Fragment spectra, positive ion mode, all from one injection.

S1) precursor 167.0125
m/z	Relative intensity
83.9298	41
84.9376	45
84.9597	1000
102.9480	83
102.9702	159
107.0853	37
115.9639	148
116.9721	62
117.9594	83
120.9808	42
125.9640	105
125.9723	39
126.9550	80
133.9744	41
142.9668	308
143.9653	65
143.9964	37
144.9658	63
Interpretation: Likely inorganic or metal-containing ion. Confidence 0.80. Retention time: 6.6 min.

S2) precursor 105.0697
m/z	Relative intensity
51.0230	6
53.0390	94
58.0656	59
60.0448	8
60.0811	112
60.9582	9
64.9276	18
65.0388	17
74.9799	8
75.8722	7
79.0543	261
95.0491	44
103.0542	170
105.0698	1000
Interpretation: Ion formula C8H9+; adduct and structure open. Possibly formed in the source. Retention time: 6.6 min.

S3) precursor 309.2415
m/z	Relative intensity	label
67.0545	316	C5H7+
69.0701	205	C5H9+
71.0858	225	C5H11+
79.0543	221	C6H7+
81.0699	399	C6H9+
93.0698	391	C7H9+
95.0490	234	C6H7O+
95.0854	309	C7H11+
97.1011	162	C7H13+
105.0697	160	C8H9+
107.0854	266	C8H11+
109.1010	181	C8H13+
121.1010	225	C9H13+
135.1164	177	C10H15+
147.1165	193	C11H15+
151.1115	165	C10H15O+
277.2155	1000	C18H29O2+
309.2421	294	precursor
Interpretation: Tentatively the lipid FA 18:3;O methyl ester (C19H32O3, [M+H]+). Confidence 0.63. Retention time: 6.6 min.

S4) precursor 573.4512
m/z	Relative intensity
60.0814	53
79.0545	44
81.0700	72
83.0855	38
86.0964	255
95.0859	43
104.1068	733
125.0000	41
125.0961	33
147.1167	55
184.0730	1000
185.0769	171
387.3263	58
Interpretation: Small ions: 147.1167 C11H15+, 104.1068 C5H14NO+, 86.0964 C5H12N+, 81.0700 C6H9+. Often a marker: 104.1068 (choline); isomers are possible. No confident formula. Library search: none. Retention time: 6.5 min.

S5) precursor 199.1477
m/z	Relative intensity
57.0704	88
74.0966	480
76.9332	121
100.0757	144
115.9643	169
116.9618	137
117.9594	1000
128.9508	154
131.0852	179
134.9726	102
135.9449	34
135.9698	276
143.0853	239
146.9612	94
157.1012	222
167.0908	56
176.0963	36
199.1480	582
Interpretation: Ion formula C15H19+; adduct and structure open. This scan alone may not settle the call. Some main peaks are unassigned, so the spectrum may be mixed. Retention time: 6.5 min.

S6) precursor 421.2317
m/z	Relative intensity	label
67.0544	26	C5H7+
84.0603	23
85.1009	26	C6H13+
94.9774	27
109.1013	30	C8H13+
146.9814	474	C2H5NaO4P+
155.0105	140
221.0549	214	C6H15NaO5P+
294.9141	29
321.1427	337	C12H27NaO6P+
417.2391	27
421.2320	1000	precursor
Interpretation: Likely Tri(butoxyethyl)phosphate, CCCCOCCOP(=O)(OCCOCCCC)OCCOCCCC (C18H39O7P, [M+Na]+). Class: Organic phosphoric acids and derivatives. Confidence 0.82. Retention time: 6.5 min.
Structure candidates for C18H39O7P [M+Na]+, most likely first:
82% Tri(butoxyethyl)phosphate, CCCCOCCOP(=O)(OCCOCCCC)OCCOCCCC
3% tris[2-(2-methylpropoxy)ethyl] phosphate, CC(C)COCCOP(=O)(OCCOCC(C)C)OCCOCC(C)C
15% not listed

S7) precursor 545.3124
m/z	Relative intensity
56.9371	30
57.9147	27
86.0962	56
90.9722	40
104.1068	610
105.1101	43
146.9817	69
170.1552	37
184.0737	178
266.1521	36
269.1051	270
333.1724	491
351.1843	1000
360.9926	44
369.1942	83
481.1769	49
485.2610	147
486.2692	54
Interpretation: Small ions: 104.1068 C5H14NO+, 86.0962 C5H12N+. Often a marker: 104.1068 (choline); isomers are possible. No confident formula. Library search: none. Retention time: 6.5 min.

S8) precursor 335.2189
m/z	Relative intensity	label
67.0545	130	C5H7+
81.0699	95	C6H9+
93.0697	51	C7H9+
95.0855	117	C7H11+
100.1116	35
107.0853	48	C8H11+
121.1009	53	C9H13+
135.1169	39	C10H15+
154.1232	34
177.1275	46	C12H17O+
253.0538	37
259.2050	37	C18H27O+
271.0628	37
276.2314	96
277.2162	101	C18H29O2+
294.2425	378
318.2430	153
335.2186	1000	precursor
Interpretation: Best ion formula, uncertain: C18H32NaO4+. Confidence 0.69. Retention time: 6.5 min.

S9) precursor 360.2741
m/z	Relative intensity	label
55.0546	147	C4H7+
67.0545	162	C5H7+
71.0858	373	C5H11+
79.0544	149	C6H7+
81.0700	145	C6H9+
83.0856	229	C6H11+
93.0696	141	C7H9+
97.1011	648	C7H13+
99.0803	298	C6H11O+
107.0856	363	C8H11+
121.1014	65	C9H13+
125.0959	1000	C8H13O+
135.0805	236	C9H11O+
153.0907	152	C9H13O2+
203.1275	689	C10H19O4+
277.2155	263	C18H29O2+
309.2423	71
318.2127	160
Interpretation: Likely formula C19H34O5 ([M+NH4]+, ion C19H38NO5+). Confidence 0.88. Retention time: 6.6 min.
Structure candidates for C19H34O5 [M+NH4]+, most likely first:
8% 10-nonanoyloxy-10-oxodecanoic acid, CCCCCCCCC(=O)OC(=O)CCCCCCCCC(=O)O
4% 9-decanoyloxy-9-oxononanoic acid, CCCCCCCCCC(=O)OC(=O)CCCCCCCC(=O)O
88% not listed

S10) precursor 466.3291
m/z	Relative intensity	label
55.0548	79	C4H7+
62.0604	1000	C2H8NO+
69.0704	84	C5H9+
71.0860	64	C5H11+
75.0445	68	C3H7O2+
83.0857	132	C6H11+
95.0857	124	C7H11+
97.1012	245	C7H13+
98.9845	286	H4O4P+
111.1168	76	C8H15+
155.0108	73	C3H8O5P+
173.0210	274	C3H10O6P+
292.2980	83
293.3046	136
294.3060	84
311.3141	101
423.2888	105
426.8203	68
Interpretation: Likely formula C23H48NO6P ([M+H]+, ion C23H49NO6P+). Class: Glycerophospholipids. Confidence 0.97. Retention time: 6.5 min.

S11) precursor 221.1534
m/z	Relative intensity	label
67.0545	242	C5H7+
79.0543	240	C6H7+
81.0699	419	C6H9+
91.0543	254	C7H7+
93.0697	581	C7H9+
95.0854	341	C7H11+
105.0696	196	C8H9+
107.0854	697	C8H11+
113.9636	171
119.0851	471	C9H11+
121.1011	237	C9H13+
138.9585	412
147.1170	310	C11H15+
156.9695	1000
161.1322	401	C12H17+
179.1427	245	C12H19O+
185.1327	263	C14H17+
221.1532	522	precursor
Interpretation: Ion formula C14H21O2+; adduct and structure open. Confidence 1.00. Retention time: 6.5 min.

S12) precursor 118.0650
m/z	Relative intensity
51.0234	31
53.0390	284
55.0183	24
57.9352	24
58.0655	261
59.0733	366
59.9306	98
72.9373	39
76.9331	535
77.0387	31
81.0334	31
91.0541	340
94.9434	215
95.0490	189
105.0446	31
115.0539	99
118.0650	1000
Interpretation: Ion formula C8H8N+; adduct and structure open. Retention time: 6.6 min.

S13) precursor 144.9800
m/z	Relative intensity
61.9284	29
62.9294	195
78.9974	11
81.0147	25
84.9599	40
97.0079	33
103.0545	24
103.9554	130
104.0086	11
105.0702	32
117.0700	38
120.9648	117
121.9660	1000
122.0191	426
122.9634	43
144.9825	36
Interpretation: Likely inorganic or metal-containing ion. Confidence 0.80. Retention time: 6.7 min.

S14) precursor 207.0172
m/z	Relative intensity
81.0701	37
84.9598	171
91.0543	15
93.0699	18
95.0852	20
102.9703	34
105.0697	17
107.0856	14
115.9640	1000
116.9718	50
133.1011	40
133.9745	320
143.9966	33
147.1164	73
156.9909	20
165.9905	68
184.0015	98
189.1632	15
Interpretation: Likely inorganic or metal-containing ion. Confidence 0.80. Retention time: 6.7 min.

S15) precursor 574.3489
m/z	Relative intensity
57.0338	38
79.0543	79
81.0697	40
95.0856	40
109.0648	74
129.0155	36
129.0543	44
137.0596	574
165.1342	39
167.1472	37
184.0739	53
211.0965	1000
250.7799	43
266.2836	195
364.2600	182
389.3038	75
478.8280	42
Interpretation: Candidate ion formulas, none certain: C29H53NO8P+ 0.72. The first would be C29H52NO8P as [M+H]+. Under C29H53NO8P+: main product ions: 389.3038 C25H41O3+, 364.2600 C18H39NO4P+, 266.2836 C18H36N+, 211.0965 C11H15O4+, 184.0739 C5H15NO4P+, 137.0596 C8H9O2+, 129.0543 C6H9O3+, 109.0648 C7H9O+, 79.0543 C6H7+. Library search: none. Retention time: 6.6 min.

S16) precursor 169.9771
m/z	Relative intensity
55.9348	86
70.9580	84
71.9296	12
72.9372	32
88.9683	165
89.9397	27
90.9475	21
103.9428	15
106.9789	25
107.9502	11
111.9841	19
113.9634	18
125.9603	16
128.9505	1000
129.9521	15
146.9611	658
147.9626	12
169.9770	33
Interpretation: Likely inorganic or metal-containing ion. Confidence 0.80. Retention time: 6.6 min.

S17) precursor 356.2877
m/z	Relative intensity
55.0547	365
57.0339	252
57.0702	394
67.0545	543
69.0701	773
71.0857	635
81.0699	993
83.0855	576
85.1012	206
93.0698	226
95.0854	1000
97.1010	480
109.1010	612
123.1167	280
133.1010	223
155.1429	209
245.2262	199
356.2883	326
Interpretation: Tentatively the lipid MG 18:2 (C21H38O4, [M+H]+). What was isolated is the M+1 isotope of that ion. Confidence 0.63. Retention time: 6.7 min.

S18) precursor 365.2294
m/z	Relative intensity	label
71.9299	45
96.0186	69
128.0084	111
165.9845	54
179.0677	74	C8H12NaO3+
191.1045	309	C10H16NaO2+
209.1156	225	C10H18NaO3+
221.1142	529	C11H18NaO3+
229.1826	55
235.1304	511	C12H20NaO3+
266.2863	57
277.1408	1000	C14H22NaO4+
331.2207	69
365.2298	393	precursor
Interpretation: Tentatively the lipid FA 18:2;O3 methyl ester (C19H34O5, [M+Na]+). Confidence 0.62. Retention time: 6.6 min.

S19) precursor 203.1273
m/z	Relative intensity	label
55.0546	255	C4H7+
67.0546	88	C5H7+
79.0545	87	C6H7+
83.0856	215	C6H11+
91.0539	68	C7H7+
97.1010	723	C7H13+
105.0699	169	C8H9+
107.0856	329	C8H11+
111.9682	189
112.9666	67
117.0698	78	C9H9+
119.0850	68	C9H11+
125.0959	1000	C8H13O+
133.1010	75
135.0803	268	C9H11O+
161.1330	60
185.1316	85
203.1272	220	precursor
Interpretation: Tentatively COC(=O)CCCCCCCC(=O)O (C10H18O4, [M+H]+). Confidence 0.62. Retention time: 6.6 min.
Structure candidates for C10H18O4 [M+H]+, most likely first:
62% COC(=O)CCCCCCCC(=O)O
9% Sebacic acid, O=C(O)CCCCCCCCC(=O)O
29% not listed

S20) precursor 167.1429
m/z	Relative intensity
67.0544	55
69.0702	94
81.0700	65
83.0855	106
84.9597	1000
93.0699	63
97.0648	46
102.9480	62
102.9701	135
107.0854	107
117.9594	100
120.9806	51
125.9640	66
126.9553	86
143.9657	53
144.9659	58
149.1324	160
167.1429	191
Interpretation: Ion formula C11H19O+; adduct and structure open. Some main peaks are unassigned, so the spectrum may be mixed. Retention time: 6.4 min.

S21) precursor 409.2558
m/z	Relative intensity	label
96.0182	68
156.0390	28
169.0467	100	C6H10NaO4+
188.0287	31
189.0053	39
269.1354	243	C12H22NaO5+
321.1664	309	C16H26NaO5+
351.1473	24
391.2459	27	C21H36NaO5+
409.2554	1000	precursor
Interpretation: Likely formula C21H38O6 ([M+Na]+, ion C21H38NaO6+). Confidence 0.77. Retention time: 6.5 min.

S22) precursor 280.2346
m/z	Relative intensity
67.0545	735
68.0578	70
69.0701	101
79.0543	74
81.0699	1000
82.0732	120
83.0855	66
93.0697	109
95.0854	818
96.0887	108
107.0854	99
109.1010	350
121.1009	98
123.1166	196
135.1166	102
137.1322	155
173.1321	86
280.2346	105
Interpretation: Ion formula C18H31O2+; adduct and structure open. Class: Fatty Acyls. What was isolated is the M+1 isotope of that ion. Confidence 0.97. Retention time: 6.5 min.

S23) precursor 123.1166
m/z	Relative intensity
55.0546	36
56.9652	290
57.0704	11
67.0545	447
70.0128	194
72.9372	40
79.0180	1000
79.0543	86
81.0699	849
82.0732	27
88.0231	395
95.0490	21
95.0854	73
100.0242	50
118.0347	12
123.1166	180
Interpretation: Best ion formula, uncertain: C9H15+. Possibly formed in the source. Some main peaks are unassigned, so the spectrum may be mixed. Retention time: 6.4 min.

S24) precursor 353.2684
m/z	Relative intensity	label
55.0184	242	C3H3O+
57.0703	249	C4H9+
67.0545	472	C5H7+
69.0701	538	C5H9+
79.0543	317	C6H7+
81.0699	1000	C6H9+
83.0856	672	C6H11+
93.0698	643	C7H9+
95.0854	894	C7H11+
97.1011	308	C7H13+
107.0853	560	C8H11+
109.1010	491	C8H13+
121.1009	747	C9H13+
135.1166	611	C10H15+
149.1324	288	C11H17+
167.1432	352	C11H19O+
261.2211	250	C18H29O+
353.2689	593	precursor
Interpretation: Tentatively the lipid MG 18:3 (C21H36O4, [M+H]+). Confidence 0.55. Retention time: 6.6 min.

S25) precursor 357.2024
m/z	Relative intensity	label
62.9821	114
69.0700	78	C5H9+
71.0854	73	C5H11+
76.0087	61
81.0701	82	C6H9+
109.1013	65	C8H13+
116.9695	57
147.8626	63
156.0819	56
263.0702	67
303.8698	67
317.2080	1000
339.1922	89	C20H28NaO3+
357.2028	792	precursor
Interpretation: Likely formula C20H30O4 ([M+Na]+, ion C20H30NaO4+). Confidence 0.85. Retention time: 6.4 min.

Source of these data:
Source: Mus musculus
Acquired on: Q Exactive
Sample metadata: material: ovary; sex: female; extract: methanol-water (1:1); method: C18 reverse phase, positive ESI, Q Exactive
Dataset: ABX 3D Mouse Plates 17-21
MassIVE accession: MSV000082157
